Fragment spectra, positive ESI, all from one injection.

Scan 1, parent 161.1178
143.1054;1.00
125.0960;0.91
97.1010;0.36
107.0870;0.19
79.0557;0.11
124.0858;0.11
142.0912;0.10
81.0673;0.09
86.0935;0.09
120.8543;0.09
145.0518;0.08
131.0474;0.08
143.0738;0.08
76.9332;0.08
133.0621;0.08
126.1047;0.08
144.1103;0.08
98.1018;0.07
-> Composition C8H17O3+; not identified further. A better scan would help confirm this. Observed at 2.8 min.

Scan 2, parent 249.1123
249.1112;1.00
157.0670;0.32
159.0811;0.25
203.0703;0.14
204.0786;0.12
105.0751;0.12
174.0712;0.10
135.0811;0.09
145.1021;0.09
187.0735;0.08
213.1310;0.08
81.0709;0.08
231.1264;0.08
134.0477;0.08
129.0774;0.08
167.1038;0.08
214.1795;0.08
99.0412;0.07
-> Best ion formula, uncertain: C14H17O4+. Observed at 2.8 min.

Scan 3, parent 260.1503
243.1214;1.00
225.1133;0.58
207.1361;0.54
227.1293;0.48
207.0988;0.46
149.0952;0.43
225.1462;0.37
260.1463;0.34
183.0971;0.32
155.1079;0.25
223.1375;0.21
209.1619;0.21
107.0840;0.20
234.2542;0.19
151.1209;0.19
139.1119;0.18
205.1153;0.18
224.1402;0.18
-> Best ion formula, uncertain: C12H22NO5+. Observed at 2.8 min.

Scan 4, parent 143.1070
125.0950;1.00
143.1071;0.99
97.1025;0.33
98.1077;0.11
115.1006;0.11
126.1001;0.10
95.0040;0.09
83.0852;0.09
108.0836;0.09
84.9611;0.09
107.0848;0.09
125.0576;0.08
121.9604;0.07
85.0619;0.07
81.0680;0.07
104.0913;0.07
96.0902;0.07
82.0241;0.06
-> Composition C8H15O2+; not identified further. A better scan would help confirm this. Observed at 2.8 min.

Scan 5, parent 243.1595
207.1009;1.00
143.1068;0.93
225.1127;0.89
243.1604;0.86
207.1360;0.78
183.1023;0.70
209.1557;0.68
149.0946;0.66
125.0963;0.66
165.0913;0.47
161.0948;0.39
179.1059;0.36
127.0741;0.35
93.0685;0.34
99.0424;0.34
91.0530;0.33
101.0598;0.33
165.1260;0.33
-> Best ion formula, uncertain: C13H23O4+. A better scan would help confirm this. Observed at 2.9 min.

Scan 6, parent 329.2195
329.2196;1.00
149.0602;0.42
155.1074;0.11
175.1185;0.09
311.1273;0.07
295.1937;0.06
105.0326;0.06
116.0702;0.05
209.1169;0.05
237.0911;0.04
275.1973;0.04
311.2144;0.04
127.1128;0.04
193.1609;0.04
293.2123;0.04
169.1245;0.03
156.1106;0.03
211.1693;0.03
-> Best ion formula, uncertain: C15H29N4O4+. A better scan would help confirm this. Observed at 2.9 min.
Peak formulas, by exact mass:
m/z 105.0326 C7H5O+
m/z 116.0702 C5H10NO2+
m/z 127.1128 C8H15O+
m/z 149.0602 C9H9O2+
m/z 155.1074 C9H15O2+
m/z 175.1185 C6H15N4O2+
m/z 209.1169 C12H17O3+
m/z 211.1693 C13H23O2+
m/z 275.1973 C13H27N2O4+ (loss of C2H2N2)
m/z 329.2196 precursor

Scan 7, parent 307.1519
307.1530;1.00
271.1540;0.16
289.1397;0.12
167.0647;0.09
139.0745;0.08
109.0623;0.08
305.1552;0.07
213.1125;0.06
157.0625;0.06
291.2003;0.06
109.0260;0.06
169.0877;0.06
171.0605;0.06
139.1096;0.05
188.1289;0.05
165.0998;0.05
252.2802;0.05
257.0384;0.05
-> Best ion formula, uncertain: C15H24NaO5+. Observed at 2.9 min.

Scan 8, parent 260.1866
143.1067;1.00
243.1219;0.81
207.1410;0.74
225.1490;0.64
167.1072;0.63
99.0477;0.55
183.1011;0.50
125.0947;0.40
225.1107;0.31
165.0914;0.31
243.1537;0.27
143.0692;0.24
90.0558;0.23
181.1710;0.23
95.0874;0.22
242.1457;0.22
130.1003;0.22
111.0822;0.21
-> Best ion formula, uncertain: C13H26NO4+. Some main peaks are unassigned, so the spectrum may be mixed. Observed at 2.9 min.

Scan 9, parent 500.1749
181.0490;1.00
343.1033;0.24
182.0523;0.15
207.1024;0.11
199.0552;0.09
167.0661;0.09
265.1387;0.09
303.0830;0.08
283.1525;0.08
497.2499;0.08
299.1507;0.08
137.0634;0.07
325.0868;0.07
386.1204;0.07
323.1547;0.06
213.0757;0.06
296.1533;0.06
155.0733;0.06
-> Ion C22H30NO12+, likely [M+NH4]+ of C22H26O12; structure open. A better scan would help confirm this. Observed at 2.9 min.
Peak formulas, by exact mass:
m/z 181.0490 C9H9O4+
m/z 207.1024 C12H15O3+
m/z 213.0757 C10H13O5+
m/z 283.1525 C15H23O5+
m/z 299.1507 C15H23O6+
m/z 343.1033 C15H19O9+
Chance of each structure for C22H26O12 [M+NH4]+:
4-Hydroxy-2-methoxyphenol 1-O-(6-O-syringoyl)glucoside, COc1cc(O)ccc1OC1OC(COC(=O)c2cc(OC)c(O)c(OC)c2)C(O)C(O)C1O: 0.30
COc1cc(OC2OC(COC(=O)c3cc(OC)c(O)c(OC)c3)C(O)C(O)C2O)ccc1O: 0.13
COc1ccc(OC2OC(COC(=O)c3cc(OC)c(O)c(OC)c3)C(O)C(O)C2O)c(O)c1: 0.07
something else: 0.50

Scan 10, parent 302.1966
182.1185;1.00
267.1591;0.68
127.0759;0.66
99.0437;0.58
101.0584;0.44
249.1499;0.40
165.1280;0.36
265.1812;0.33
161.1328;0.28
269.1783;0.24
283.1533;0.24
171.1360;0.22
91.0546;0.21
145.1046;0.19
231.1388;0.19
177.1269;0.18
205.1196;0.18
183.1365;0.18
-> Best ion formula, uncertain: C15H28NO5+. Observed at 2.9 min.
Peak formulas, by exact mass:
m/z 91.0546 C7H7+
m/z 99.0437 C5H7O2+
m/z 127.0759 C7H11O2+
m/z 161.1328 C12H17+
m/z 165.1280 C11H17O+
m/z 177.1269 C12H17O+
m/z 182.1185 C10H16NO2+
m/z 231.1388 C15H19O2+ (loss of H9NO3)
m/z 249.1499 C15H21O3+ (loss of 2 H2O + NH3)
m/z 267.1591 C15H23O4+ (loss of H2O + NH3)

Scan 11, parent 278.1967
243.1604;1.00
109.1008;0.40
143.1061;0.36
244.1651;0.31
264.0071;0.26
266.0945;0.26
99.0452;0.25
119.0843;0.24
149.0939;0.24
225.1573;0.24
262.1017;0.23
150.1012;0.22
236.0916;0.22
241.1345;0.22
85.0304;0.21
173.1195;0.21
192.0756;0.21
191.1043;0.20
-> Best ion formula, uncertain: C13H28NO5+. This ion alone may not settle the call. Some main peaks are unassigned, so the spectrum may be mixed. Observed at 2.9 min.

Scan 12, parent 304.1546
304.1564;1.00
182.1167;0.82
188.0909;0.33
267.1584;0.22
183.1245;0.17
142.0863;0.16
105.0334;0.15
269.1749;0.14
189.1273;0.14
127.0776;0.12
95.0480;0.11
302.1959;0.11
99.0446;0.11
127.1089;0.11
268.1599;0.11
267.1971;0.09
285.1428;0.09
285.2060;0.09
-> Ion C17H22NO4+, likely [M+H]+ of C17H21NO4; structure open. Observed at 3.0 min.
Peak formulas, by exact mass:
m/z 99.0446 C5H7O2+
m/z 105.0334 C7H5O+
m/z 142.0863 C7H12NO2+
m/z 182.1167 C10H16NO2+
m/z 188.0909 C8H14NO4+
m/z 189.1273 C13H17O+
m/z 304.1564 precursor
Chance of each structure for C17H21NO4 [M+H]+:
Cocaine, COC(=O)C1C(OC(=O)c2ccccc2)CC2CCC1N2C: 0.32
CCOC(=O)C1C2CCC(CC1OC(=O)c1ccccc1)N2: 0.13
CC(=O)OC1CC2CC(OC(=O)c3ccccc3)CC1N2C: 0.04
something else: 0.51

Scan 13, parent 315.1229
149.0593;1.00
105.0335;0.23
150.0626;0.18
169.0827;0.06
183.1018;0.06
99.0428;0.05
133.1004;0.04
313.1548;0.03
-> Ion C18H19O5+, likely [M+H]+ of C18H18O5; structure open. A better scan would help confirm this. Observed at 3.1 min.
Peak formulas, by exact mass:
m/z 105.0335 C7H5O+
m/z 149.0593 C9H9O2+
m/z 183.1018 C10H15O3+
Chance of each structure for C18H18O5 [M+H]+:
Diethylene glycol dibenzoate, O=C(OCCOCCOC(=O)c1ccccc1)c1ccccc1: 0.33
something else: 0.67

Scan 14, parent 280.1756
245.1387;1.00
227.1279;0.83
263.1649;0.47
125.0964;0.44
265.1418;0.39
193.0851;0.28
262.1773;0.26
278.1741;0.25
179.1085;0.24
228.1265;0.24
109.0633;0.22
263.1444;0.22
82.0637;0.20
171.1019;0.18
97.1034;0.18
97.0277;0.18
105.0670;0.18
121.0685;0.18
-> Composition C12H26NO6+; not identified further. A better scan would help confirm this. Observed at 3.1 min.

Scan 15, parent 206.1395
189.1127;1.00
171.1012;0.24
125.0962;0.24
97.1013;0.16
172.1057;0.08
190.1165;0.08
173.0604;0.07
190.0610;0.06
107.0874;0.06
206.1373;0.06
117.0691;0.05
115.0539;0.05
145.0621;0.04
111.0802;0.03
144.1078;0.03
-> Likely Azelaic acid, O=C(O)CCCCCCCC(=O)O (C9H16O4, [M+NH4]+). Observed at 3.1 min.
Peak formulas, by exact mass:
m/z 97.1013 C7H13+
m/z 117.0691 C9H9+ (loss of H11NO4)
m/z 125.0962 C8H13O+ (loss of CH7NO3)
m/z 171.1012 C9H15O3+ (loss of H2O + NH3)
m/z 189.1127 C9H17O4+ (loss of NH3)
m/z 206.1373 precursor
Chance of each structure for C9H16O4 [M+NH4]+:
Azelaic acid, O=C(O)CCCCCCCC(=O)O: 0.83
something else: 0.17

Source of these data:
Organism: Homo sapiens
Acquired on: maXis
Preparation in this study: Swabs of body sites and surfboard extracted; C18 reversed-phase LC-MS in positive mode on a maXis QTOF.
This injection: method: C18 reversed phase, positive mode, maXis; material: skin swab: Naval
Study: Surferbiome Ireland
Keywords: surfer, american gut
